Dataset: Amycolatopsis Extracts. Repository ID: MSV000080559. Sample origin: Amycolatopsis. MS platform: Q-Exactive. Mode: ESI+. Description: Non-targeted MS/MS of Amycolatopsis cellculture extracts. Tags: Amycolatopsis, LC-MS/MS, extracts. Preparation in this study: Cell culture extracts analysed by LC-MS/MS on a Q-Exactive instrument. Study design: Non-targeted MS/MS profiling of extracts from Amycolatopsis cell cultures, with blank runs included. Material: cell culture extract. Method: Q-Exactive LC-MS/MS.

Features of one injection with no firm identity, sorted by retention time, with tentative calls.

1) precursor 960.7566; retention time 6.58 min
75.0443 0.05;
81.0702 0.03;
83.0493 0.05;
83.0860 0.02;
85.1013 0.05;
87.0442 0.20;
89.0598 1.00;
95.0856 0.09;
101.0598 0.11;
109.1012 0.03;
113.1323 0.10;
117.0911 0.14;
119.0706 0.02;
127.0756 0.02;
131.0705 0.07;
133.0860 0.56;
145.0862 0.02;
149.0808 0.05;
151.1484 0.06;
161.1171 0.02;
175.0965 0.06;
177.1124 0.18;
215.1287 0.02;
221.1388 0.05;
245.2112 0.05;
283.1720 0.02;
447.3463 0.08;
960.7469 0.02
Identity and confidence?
Low-mass fragments fit 151.1484 C11H19+, 133.0860 C6H13O3+, 131.0705 C6H11O3+, 117.0911 C6H13O2+, 113.1323 C8H17+, 101.0598 C5H9O2+, 95.0856 C7H11+, 89.0598 C4H9O2+, 87.0442 C4H7O2+.

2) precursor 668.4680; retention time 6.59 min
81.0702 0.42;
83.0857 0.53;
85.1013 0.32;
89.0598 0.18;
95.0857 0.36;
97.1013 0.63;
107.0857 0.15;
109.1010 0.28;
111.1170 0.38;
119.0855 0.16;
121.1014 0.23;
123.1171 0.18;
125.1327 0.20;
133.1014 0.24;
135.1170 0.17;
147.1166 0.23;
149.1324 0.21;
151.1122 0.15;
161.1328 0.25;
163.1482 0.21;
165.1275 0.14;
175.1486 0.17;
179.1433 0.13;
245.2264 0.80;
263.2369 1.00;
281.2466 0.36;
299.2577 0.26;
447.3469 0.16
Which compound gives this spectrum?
Low-mass fragments fit 165.1275 C11H17O+, 163.1482 C12H19+, 161.1328 C12H17+, 151.1122 C10H15O+, 149.1324 C11H17+, 147.1166 C11H15+, 135.1170 C10H15+, 133.1014 C10H13+, 125.1327 C9H17+, 123.1171 C9H15+, 121.1014 C9H13+, 119.0855 C9H11+, 111.1170 C8H15+, 109.1010 C8H13+, 107.0857 C8H11+, 97.1013 C7H13+, 95.0857 C7H11+, 89.0598 C4H9O2+, 85.1013 C6H13+, 83.0857 C6H11+, 81.0702 C6H9+. Tentative formulas, best first: C44H62NO4+ (100% of fragment height).

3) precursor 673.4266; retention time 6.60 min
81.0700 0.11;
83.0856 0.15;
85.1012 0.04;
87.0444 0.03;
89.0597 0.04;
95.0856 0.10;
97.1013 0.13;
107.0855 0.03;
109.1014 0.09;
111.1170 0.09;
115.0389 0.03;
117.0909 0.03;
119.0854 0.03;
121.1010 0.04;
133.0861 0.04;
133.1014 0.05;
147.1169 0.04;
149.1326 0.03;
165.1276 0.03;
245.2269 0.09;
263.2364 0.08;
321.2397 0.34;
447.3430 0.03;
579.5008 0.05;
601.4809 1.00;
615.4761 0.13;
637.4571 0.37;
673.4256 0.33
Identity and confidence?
Low-mass fragments fit 111.1170 C8H15+, 109.1014 C8H13+, 97.1013 C7H13+, 95.0856 C7H11+, 83.0856 C6H11+, 81.0700 C6H9+.
